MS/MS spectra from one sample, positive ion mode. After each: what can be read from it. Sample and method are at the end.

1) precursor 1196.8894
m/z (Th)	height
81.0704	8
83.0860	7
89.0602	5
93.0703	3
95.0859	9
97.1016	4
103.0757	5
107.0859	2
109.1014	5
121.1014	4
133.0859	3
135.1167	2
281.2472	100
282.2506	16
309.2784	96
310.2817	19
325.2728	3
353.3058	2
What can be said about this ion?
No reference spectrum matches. No formula scored well. By mass alone: 95.0859 C7H11+, 89.0602 C4H9O2+, 83.0860 C6H11+, 81.0704 C6H9+. Retention time: 552 s.

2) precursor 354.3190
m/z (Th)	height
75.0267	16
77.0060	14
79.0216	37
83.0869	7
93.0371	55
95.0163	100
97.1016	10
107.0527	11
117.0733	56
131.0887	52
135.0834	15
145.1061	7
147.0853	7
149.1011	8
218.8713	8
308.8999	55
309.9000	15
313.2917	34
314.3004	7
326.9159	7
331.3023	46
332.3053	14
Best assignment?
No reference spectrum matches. No formula scored well. By mass alone: 97.1016 C7H13+, 83.0869 C6H11+. Retention time: 532 s.

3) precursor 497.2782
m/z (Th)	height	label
85.1026	1
89.0611	3
133.0874	1
133.9767	1
138.1662	1
140.0699	1
191.0025	1
235.0535	1
260.9189	1
274.9353	1
288.9503	1
304.9453	1
314.1587	1
369.0233	1
375.7602	1
385.1603	2
386.1678	1
394.0547	1
411.0654	1
441.2161	21	C24H35NaO4P+ (loss of C4H8)
442.2186	6
497.2787	100	C28H43NaO4P+ (precursor)
Best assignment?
Ion C28H43NaO4P+, likely [M+Na]+ of C28H43O4P; structure open. Another ion of the same compound would help confirm this. Retention time: 496 s.

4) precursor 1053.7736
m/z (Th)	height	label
81.0712	1
89.0612	5
91.0586	1
95.0174	3
103.0757	33	C5H11O2+
104.0799	1
129.1577	1
133.0867	1
147.0480	1
147.1013	7	C7H15O3+
225.0455	1
270.3181	2
283.2655	1
285.0122	1
299.0650	1
309.2825	1	C20H37O2+
310.2865	1
447.3568	1
668.8690	1
771.5356	4
950.1901	1
1053.7778	100	C58H110NaO14+ (precursor)
Which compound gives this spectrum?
Ion C58H110NaO14+, likely [M+Na]+ of C58H110O14; structure open. Another ion of the same compound would help confirm this. Retention time: 564 s.

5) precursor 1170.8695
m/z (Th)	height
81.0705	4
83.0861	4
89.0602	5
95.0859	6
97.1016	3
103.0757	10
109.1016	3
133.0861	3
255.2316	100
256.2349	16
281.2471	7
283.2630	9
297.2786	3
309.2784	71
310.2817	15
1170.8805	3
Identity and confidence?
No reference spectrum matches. No formula scored well. By mass alone: 95.0859 C7H11+, 89.0602 C4H9O2+. Retention time: 563 s.

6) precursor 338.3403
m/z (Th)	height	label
81.0704	34	C6H9+
83.0861	56	C6H11+
85.1016	15	C6H13+
93.0703	16	C7H9+
95.0859	41	C7H11+
97.0652	18	C6H9O+
97.1016	63	C7H13+
100.0761	18	C5H10NO+
107.0870	17	C8H11+
109.1014	29	C8H13+
111.0807	16	C7H11O+
111.1170	27	C8H15+
114.0916	26	C6H12NO+
121.1013	26	C9H13+
125.0964	13	C8H13O+
135.1168	35	C10H15+
149.1325	21	C11H17+ (loss of C11H27NO)
163.1502	14
217.1106	17
303.3042	35	C22H39+ (loss of H2O + NH3)
321.3151	40	C22H41O+ (loss of NH3)
338.3414	100	C22H44NO+ (precursor)
Annotation?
Ion C22H44NO+, likely [M+H]+ of C22H43NO; structure open. Class: Fatty Acyls. Retention time: 550 s.

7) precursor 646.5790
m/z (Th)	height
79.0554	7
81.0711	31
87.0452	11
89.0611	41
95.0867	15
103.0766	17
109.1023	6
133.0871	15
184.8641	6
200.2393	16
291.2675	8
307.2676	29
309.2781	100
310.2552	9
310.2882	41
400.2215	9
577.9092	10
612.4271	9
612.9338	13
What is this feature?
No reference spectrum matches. No formula scored well. By mass alone: 133.0871 C6H13O3+, 109.1023 C8H13+, 103.0766 C5H11O2+, 95.0867 C7H11+, 89.0611 C4H9O2+, 87.0452 C4H7O2+, 81.0711 C6H9+, 79.0554 C6H7+. Commonly read as 89.0611 (polyethylene glycol unit), though other structures fit. Retention time: 554 s.

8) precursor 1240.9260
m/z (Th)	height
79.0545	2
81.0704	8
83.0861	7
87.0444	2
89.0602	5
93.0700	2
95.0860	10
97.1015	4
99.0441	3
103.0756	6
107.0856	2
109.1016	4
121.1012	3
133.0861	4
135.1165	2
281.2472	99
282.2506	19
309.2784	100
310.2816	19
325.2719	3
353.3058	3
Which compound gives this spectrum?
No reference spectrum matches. No formula scored well. By mass alone: 95.0860 C7H11+, 89.0602 C4H9O2+, 83.0861 C6H11+, 81.0704 C6H9+. Retention time: 541 s.

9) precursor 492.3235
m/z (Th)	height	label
155.0724	6
251.0221	3
251.0464	52	C12H12O4P+
252.0501	8
288.9496	3
307.1090	60	C16H20O4P+ (loss of C12H27N)
308.1181	15	C16H21O4P+•
363.1717	100	C20H28O4P+ (loss of C8H19N)
364.1749	29
410.1028	4
411.0914	23
412.0940	6
419.2340	43	C24H36O4P+ (loss of C4H11N)
420.2372	11
429.1111	4
433.2151	4
447.1219	4
475.2975	13	C28H44O4P+ (loss of NH3)
476.3101	5
Which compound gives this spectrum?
Tentatively bis(2,4-ditert-butylphenyl) hydrogen phosphate, CC(C)(C)c1ccc(OP(=O)(O)Oc2ccc(C(C)(C)C)cc2C(C)(C)C)c(C(C)(C)C)c1 (C28H43O4P, [M+NH4]+). Class: Organic phosphoric acids and derivatives. Retention time: 499 s.
Ranked candidates for C28H43O4P [M+NH4]+: bis(2,4-ditert-butylphenyl) hydrogen phosphate, CC(C)(C)c1ccc(OP(=O)(O)Oc2ccc(C(C)(C)C)cc2C(C)(C)C)c(C(C)(C)C)c1: 62% | bis(2,6-ditert-butylphenyl) hydrogen phosphate, CC(C)(C)c1cccc(C(C)(C)C)c1OP(=O)(O)Oc1c(C(C)(C)C)cccc1C(C)(C)C: 4% | bis(3,5-ditert-butylphenyl) hydrogen phosphate, CC(C)(C)c1cc(OP(=O)(O)Oc2cc(C(C)(C)C)cc(C(C)(C)C)c2)cc(C(C)(C)C)c1: 3% | other: 31%

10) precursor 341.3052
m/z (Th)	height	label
81.0669	5
81.0712	23	C6H9+
83.0868	24	C6H11+
85.0769	10
85.1026	26	C6H13+
87.0450	4	C4H7O2+
89.0610	26
95.0860	41	C7H11+
97.1024	21	C7H13+
103.0768	33	C5H11O2+
109.1026	25	C8H13+
113.9648	5
118.9882	5
123.1179	7	C9H15+
133.0874	5
139.0878	8
147.1024	7	C7H15O3+ (loss of C14H26)
167.0825	8
214.8766	4
308.9034	9
325.3152	5
341.3046	100	C21H41O3+ (precursor)
Identity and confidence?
Likely the lipid MG 18:0 (C21H42O4, [M+H-H2O]+). Retention time: 507 s.

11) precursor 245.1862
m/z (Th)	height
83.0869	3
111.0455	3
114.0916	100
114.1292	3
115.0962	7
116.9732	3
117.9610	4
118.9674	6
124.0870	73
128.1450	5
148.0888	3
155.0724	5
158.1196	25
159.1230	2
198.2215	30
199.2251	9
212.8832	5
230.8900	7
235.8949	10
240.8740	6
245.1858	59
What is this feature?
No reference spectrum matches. No formula scored well. By mass alone: 128.1450 C8H18N+. Retention time: 511 s.

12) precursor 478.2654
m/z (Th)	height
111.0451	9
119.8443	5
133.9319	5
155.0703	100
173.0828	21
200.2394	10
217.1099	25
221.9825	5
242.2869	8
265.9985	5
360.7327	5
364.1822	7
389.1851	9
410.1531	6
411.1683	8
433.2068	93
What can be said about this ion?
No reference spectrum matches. Formula candidates: C22H40NO10+ 0.42. Mass differences fit C2H7N to 433.2068. By mass alone: 111.0451 C6H7O2+. Retention time: 500 s.

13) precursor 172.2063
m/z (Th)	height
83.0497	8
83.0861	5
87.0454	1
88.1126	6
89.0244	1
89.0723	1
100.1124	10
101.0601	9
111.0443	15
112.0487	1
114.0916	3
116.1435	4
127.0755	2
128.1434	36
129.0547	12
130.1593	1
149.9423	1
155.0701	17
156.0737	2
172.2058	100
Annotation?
Ion formula probably C11H26N+. The call may need more than this one scan. Retention time: 493 s.

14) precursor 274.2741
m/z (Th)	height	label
83.0868	1	C6H11+ (loss of C10H25NO2)
88.0770	6
89.9016	1
95.0866	1	C7H11+ (loss of C9H25NO2)
102.0927	2
102.8997	1
106.0866	6
128.1444	1
151.9418	1
204.0456	1
208.8863	7
210.2214	11	C14H28N+ (loss of C2H8O2)
211.2263	1
213.1511	1
228.2350	3	C14H30NO+ (loss of C2H6O)
236.8823	12
237.8812	1
256.2676	6
257.2700	1
269.9015	1
274.2735	100	C16H36NO2+ (precursor)
Annotation?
Composition C16H36NO2+; not identified further. A better scan would help confirm this. Retention time: 517 s.

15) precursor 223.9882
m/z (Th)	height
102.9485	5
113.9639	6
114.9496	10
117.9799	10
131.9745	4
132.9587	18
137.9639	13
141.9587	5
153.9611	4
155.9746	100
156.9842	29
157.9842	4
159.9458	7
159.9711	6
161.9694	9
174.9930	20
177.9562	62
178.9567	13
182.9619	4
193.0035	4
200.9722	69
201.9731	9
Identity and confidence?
Likely inorganic or metal-containing ion. Retention time: 536 s.

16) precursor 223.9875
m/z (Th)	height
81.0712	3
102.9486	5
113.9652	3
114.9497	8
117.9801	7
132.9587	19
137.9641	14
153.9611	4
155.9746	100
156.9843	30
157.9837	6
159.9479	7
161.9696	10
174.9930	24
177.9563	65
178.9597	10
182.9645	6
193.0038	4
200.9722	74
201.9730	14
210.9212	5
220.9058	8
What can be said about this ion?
Likely inorganic or metal-containing ion. Retention time: 498 s.

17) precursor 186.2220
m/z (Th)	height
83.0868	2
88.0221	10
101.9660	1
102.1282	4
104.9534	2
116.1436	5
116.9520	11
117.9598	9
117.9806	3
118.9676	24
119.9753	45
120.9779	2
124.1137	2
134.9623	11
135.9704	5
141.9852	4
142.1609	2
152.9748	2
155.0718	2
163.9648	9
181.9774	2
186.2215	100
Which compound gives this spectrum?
Ion formula probably C12H28N+. A better scan would help confirm this. Retention time: 499 s.

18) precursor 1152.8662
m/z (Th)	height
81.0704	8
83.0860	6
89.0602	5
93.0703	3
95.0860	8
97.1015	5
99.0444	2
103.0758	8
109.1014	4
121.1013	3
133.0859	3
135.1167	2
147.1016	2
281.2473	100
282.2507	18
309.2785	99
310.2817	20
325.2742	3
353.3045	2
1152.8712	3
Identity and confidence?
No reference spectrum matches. No formula scored well. By mass alone: 95.0860 C7H11+, 83.0860 C6H11+, 81.0704 C6H9+. Retention time: 559 s.

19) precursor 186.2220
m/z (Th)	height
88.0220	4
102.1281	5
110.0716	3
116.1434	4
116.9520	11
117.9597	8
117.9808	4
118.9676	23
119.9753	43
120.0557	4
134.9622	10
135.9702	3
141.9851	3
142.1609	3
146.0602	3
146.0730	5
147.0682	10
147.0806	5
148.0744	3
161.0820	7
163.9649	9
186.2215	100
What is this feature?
Ion formula probably C12H28N+. Possibly formed in the source. Retention time: 566 s.

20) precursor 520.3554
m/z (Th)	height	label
76.0065	4
87.0932	18
88.0767	6
89.0655	4
130.1516	4
130.1607	17
201.1491	4
251.0504	46
252.0533	6
307.1087	65	C16H20O4P+
308.1181	18	C16H21O4P+•
309.2816	5
330.1990	4
363.1709	100	C20H28O4P+ (loss of C10H23N)
364.1751	32
419.2341	47	C24H36O4P+ (loss of C6H15N)
420.2450	19	C24H37O4P+•
475.3062	18
476.3049	6
Identity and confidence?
Tentatively bis(2,4-ditert-butylphenyl) ethyl phosphate, CCOP(=O)(Oc1ccc(C(C)(C)C)cc1C(C)(C)C)Oc1ccc(C(C)(C)C)cc1C(C)(C)C (C30H47O4P, [M+NH4]+). Retention time: 500 s.
Ranked candidates for C30H47O4P [M+NH4]+: bis(2,4-ditert-butylphenyl) ethyl phosphate, CCOP(=O)(Oc1ccc(C(C)(C)C)cc1C(C)(C)C)Oc1ccc(C(C)(C)C)cc1C(C)(C)C: 66% | other: 34%

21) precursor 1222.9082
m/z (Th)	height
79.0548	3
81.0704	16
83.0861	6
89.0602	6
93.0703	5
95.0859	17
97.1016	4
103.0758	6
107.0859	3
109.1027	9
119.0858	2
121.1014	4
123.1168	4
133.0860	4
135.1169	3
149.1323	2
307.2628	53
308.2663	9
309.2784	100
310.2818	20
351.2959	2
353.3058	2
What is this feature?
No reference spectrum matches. No formula scored well. By mass alone: 109.1027 C8H13+, 95.0859 C7H11+, 89.0602 C4H9O2+, 83.0861 C6H11+, 81.0704 C6H9+. Retention time: 573 s.

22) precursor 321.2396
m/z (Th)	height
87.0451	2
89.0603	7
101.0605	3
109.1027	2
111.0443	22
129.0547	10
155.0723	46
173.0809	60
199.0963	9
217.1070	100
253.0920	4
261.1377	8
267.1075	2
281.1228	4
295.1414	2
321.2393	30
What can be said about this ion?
Ion formula probably C18H34NaO3+. A better scan would help confirm this. Much of the strong signal is not assigned to this ion. Retention time: 495 s.

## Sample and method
Organism or sample type: Homo sapiens
Instrument: Q Exactive
Study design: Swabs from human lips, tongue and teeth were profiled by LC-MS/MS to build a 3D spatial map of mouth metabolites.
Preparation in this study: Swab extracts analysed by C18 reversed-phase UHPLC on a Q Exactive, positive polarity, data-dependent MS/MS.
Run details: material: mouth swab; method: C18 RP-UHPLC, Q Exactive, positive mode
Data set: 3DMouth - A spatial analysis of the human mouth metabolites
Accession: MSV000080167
